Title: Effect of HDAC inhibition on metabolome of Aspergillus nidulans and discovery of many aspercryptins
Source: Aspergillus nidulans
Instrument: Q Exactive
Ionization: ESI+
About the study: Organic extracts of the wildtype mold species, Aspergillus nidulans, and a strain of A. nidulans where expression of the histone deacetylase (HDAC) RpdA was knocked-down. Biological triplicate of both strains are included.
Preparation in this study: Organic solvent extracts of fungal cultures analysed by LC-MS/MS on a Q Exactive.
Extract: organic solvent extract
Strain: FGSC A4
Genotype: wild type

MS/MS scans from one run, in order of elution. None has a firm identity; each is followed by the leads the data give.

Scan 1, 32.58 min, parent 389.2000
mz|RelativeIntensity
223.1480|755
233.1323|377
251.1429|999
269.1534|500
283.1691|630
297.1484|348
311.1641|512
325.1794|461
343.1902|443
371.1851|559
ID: No formula scored well. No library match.

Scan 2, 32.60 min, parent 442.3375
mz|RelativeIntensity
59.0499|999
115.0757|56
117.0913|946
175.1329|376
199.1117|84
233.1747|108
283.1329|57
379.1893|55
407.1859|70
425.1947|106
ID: [M+NH4]+ of C21H44O8, probably PPG (7), CC(O)COC(C)COC(C)COC(C)COC(C)COC(C)COC(C)CO. Class: Organooxygen compounds. Confidence 0.83.
Candidates for C21H44O8 [M+NH4]+, with the chance of each: 83% PPG (7), CC(O)COC(C)COC(C)COC(C)COC(C)COC(C)COC(C)CO; 3% CC(O)COCC(C)OCC(C)OCC(C)OCC(C)OCC(C)OCC(C)O; 14% not listed
Peak assignments: m/z 59.0499 C3H7O+; m/z 115.0757 C6H11O2+; m/z 117.0913 C6H13O2+; m/z 175.1329 C9H19O3+; m/z 199.1117 C14H15O+; m/z 233.1747 C12H25O4+

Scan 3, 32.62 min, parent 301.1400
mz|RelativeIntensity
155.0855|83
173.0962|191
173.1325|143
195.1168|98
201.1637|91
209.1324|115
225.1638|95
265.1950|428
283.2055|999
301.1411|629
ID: Low-mass fragments fit 173.1325 C13H17+. No formula scored well. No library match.

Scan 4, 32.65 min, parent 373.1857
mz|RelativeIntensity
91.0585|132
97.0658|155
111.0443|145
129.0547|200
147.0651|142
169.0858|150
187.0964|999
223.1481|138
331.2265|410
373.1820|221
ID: Tentative composition C18H29O8+. Confidence 0.60.
Peak assignments: m/z 97.0658 C6H9O+; m/z 111.0443 C6H7O2+; m/z 129.0547 C6H9O3+; m/z 147.0651 C6H11O4+; m/z 169.0858 C9H13O3+; m/z 187.0964 C9H15O4+ loss of C9H14O4; m/z 223.1481 C17H19+ loss of CH10O8

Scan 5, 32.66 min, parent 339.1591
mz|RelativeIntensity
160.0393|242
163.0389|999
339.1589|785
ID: Tentative composition C21H23O4+. Confidence 0.86.
Peak assignments: m/z 163.0389 C9H7O3+ loss of C12H16O; m/z 339.1589 C21H23O4+ precursor

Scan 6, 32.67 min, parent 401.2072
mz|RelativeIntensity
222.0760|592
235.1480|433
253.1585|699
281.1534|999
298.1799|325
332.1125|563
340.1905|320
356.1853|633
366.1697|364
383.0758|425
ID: Tentative composition C22H29N2O5+. Confidence 0.85.
Peak assignments: m/z 222.0760 C11H12NO4+ loss of C11H17NO; m/z 235.1480 C18H19+ loss of C4H10N2O5; m/z 253.1585 C18H21O+ loss of C4H8N2O4; m/z 281.1534 C19H21O2+ loss of C3H8N2O3; m/z 298.1799 C19H24NO2+ loss of C3H5NO3; m/z 340.1905 C21H26NO3+ loss of CH3NO2; m/z 356.1853 C21H26NO4+ loss of CH3NO; m/z 366.1697 C22H24NO4+ loss of H2O + NH3

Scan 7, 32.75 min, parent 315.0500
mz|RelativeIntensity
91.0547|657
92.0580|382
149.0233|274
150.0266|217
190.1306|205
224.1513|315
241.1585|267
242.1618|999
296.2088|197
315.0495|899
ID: Low-mass fragments fit 91.0547 C7H7+. No formula scored well. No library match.

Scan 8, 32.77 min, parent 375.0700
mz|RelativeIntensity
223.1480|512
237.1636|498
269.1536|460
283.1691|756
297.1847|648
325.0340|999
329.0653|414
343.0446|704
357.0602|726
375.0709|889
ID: Composition C18H15O9+; not identified further. A better scan would help confirm this. Much of the strong signal is not assigned to this ion.
